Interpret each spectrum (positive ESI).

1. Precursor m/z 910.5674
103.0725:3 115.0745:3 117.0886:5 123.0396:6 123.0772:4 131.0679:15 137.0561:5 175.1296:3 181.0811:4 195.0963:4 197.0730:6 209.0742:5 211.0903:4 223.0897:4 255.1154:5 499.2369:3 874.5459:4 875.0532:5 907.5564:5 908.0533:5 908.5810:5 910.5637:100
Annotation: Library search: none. Formula: undetermined. Mass differences fit 2 H2O to 874.5459. RT 9.4 min.

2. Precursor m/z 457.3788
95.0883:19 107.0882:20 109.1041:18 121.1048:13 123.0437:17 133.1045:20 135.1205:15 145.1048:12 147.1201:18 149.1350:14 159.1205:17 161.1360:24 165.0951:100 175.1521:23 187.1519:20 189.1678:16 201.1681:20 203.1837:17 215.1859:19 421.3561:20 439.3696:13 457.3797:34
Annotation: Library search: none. Formula: undetermined. Mass differences fit 2 H2O to 421.3561. Fragments with one fitting formula: 123.0437 C7H7O2+. RT 7.6 min.

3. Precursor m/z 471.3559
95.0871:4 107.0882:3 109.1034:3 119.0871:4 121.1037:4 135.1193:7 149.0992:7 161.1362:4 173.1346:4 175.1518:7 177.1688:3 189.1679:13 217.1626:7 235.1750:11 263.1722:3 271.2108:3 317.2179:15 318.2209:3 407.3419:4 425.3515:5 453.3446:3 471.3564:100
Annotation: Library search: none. Formula: undetermined. Mass differences fit H2O to 453.3446, CH2O2 to 425.3515. RT 7.3 min.

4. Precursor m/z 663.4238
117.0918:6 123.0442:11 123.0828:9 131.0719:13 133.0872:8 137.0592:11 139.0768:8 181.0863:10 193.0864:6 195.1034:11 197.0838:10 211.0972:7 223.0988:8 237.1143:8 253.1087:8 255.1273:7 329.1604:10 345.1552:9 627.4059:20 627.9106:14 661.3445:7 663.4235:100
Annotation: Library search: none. Formula: undetermined. Fragments with one fitting formula: 123.0442 C7H7O2+. RT 8.2 min.

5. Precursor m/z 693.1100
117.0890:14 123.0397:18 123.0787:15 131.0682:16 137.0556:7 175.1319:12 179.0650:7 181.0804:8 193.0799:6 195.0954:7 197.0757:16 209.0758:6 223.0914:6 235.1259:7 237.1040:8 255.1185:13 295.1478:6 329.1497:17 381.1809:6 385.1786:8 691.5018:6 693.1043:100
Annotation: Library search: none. Formula: undetermined. RT 9.8 min.

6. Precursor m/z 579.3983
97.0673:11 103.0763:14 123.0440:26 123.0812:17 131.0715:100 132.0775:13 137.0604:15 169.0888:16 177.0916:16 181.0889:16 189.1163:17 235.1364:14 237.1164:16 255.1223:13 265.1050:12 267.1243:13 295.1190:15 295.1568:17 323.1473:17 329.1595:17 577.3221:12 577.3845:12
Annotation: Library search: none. Formula: undetermined. Fragments with one fitting formula: 123.0440 C7H7O2+. RT 8.3 min.

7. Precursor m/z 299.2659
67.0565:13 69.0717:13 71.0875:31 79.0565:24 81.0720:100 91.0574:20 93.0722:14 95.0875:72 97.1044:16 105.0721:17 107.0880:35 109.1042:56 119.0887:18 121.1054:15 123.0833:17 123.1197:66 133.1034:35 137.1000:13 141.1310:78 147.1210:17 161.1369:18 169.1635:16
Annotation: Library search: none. Formula: undetermined. RT 7.8 min.

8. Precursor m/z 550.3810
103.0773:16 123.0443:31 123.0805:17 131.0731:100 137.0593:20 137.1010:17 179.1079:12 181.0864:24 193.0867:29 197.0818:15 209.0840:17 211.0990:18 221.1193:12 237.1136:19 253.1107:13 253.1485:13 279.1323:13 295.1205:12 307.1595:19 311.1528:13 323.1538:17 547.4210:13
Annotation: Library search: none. Formula: undetermined. Fragments with one fitting formula: 123.0805 C8H11O+, 123.0443 C7H7O2+. RT 8.1 min.

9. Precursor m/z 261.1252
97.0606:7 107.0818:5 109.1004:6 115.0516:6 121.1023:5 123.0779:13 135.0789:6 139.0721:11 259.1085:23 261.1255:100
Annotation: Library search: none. Formula: undetermined. Fragments with one fitting formula: 109.1004 C8H13+, 107.0818 C3H11N2O2+. RT 9.7 min.

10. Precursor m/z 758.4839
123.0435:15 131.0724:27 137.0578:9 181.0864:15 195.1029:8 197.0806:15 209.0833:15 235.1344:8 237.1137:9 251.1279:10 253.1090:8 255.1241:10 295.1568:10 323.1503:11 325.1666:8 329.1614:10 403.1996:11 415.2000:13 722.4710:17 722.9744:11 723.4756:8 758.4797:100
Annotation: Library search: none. Formula: undetermined. Fragments with one fitting formula: 123.0435 C7H7O2+. RT 8.4 min.

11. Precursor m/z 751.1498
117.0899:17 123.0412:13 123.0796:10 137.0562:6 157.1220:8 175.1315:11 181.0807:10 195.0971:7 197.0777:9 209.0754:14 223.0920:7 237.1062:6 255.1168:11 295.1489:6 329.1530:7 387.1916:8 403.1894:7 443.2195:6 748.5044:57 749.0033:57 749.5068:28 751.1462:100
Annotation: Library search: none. Formula: undetermined. Fragments with one fitting formula: 157.1220 C9H17O2+. RT 10.3 min.

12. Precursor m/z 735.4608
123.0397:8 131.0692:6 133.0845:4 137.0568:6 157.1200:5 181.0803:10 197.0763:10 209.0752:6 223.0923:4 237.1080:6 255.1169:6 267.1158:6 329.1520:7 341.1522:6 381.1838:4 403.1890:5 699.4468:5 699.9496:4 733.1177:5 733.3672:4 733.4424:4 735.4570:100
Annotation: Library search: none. Formula: undetermined. RT 9.0 min.

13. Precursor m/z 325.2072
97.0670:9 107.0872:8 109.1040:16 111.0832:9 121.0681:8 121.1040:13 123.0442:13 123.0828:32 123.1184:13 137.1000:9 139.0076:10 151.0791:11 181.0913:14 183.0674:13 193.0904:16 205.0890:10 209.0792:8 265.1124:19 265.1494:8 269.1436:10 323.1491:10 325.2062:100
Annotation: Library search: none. Formula: undetermined. Mass differences fit C4H8 to 269.1436. Fragments with one fitting formula: 123.0442 C7H7O2+. RT 7.8 min.

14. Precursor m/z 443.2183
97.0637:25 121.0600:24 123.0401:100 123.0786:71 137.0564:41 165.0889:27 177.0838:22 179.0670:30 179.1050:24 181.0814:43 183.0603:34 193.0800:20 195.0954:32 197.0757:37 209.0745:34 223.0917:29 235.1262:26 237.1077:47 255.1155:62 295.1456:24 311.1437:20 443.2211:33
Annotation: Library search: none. Formula: undetermined. RT 10.2 min.

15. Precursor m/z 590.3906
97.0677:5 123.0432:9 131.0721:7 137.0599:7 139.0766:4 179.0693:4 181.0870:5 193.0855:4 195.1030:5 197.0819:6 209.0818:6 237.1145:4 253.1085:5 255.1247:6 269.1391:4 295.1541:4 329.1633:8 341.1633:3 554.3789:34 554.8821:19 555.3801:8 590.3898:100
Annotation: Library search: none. Formula: undetermined. Fragments with one fitting formula: 137.0599 C8H9O2+. RT 8.3 min.

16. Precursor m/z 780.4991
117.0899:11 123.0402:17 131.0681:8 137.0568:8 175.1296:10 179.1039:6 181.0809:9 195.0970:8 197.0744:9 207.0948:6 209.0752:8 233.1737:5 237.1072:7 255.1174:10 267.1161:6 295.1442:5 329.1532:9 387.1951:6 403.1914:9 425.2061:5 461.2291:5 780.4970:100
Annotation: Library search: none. Formula: undetermined. RT 10.3 min.

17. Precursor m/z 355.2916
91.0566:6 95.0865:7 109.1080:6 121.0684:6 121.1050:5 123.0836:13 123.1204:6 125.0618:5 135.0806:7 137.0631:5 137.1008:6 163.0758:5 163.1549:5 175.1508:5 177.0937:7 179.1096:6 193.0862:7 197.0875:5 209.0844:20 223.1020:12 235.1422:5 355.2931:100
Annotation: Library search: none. Formula: undetermined. Fragments with one fitting formula: 163.1549 C6H19N4O+, 135.0806 C9H11O+. RT 7.9 min.

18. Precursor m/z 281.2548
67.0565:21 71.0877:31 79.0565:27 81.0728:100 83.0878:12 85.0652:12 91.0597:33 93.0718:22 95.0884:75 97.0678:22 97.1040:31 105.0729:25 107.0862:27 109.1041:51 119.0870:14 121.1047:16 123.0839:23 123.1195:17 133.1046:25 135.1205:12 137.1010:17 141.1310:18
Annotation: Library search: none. Formula: undetermined. RT 7.8 min.

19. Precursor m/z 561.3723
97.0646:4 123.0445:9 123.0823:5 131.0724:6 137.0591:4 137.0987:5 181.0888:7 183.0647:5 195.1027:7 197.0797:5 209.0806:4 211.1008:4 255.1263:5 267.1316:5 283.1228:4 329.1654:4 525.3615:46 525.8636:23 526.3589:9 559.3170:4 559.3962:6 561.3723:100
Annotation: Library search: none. Formula: undetermined. Fragments with one fitting formula: 123.0445 C7H7O2+, 97.0646 C6H9O+. RT 8.2 min.

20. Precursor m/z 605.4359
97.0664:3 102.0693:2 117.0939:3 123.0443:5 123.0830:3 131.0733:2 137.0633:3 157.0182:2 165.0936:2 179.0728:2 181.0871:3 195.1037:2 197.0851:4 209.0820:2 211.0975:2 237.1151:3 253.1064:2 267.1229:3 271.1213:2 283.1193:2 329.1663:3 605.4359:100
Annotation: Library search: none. Formula: undetermined. Fragments with one fitting formula: 123.0443 C7H7O2+. RT 7.4 min.

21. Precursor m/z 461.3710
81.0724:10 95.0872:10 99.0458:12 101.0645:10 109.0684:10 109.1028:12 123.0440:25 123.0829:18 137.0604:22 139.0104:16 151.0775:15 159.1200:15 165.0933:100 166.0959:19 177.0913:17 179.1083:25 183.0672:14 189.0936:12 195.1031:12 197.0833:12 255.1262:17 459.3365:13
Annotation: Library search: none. Formula: undetermined. Fragments with one fitting formula: 123.0440 C7H7O2+. RT 7.3 min.

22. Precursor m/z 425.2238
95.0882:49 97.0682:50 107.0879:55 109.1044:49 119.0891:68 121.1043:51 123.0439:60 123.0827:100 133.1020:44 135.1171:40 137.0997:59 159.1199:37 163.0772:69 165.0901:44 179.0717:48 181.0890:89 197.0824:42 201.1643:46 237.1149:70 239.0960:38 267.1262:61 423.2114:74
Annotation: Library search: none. Formula: undetermined. Fragments with one fitting formula: 135.1171 C10H15+, 123.0439 C7H7O2+. RT 7.5 min.

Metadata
Species: Homo sapiens
Instrument: maXis
Run details: extract: 90% ethanol, resuspended in 50% methanol; material: feces (swab extract); method: C18 RP-UHPLC, positive ESI, Bruker maXis Impact HD
Study: feeding study
